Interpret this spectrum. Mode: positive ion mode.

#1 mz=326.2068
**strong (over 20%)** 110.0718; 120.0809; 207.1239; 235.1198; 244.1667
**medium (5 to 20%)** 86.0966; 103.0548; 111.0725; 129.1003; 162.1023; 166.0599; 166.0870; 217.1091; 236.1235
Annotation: Low-mass fragments fit 166.0870 C9H12NO2+, 162.1023 C9H12N3+, 120.0809 C8H10N+, 110.0718 C5H8N3+, 103.0548 C8H7+, 86.0966 C5H12N+. Often a marker: 120.0809 (phenylalanine immonium), 110.0718 (histidine immonium); isomers are possible. tR 175 s.

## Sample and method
Organism or sample type: Mus musculus
Acquired on: impact
Preparation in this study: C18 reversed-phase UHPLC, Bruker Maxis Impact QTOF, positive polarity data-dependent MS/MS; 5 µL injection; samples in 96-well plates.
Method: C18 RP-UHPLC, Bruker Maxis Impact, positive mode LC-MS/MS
Keywords: GNPS, Metabolomics, mus musculus
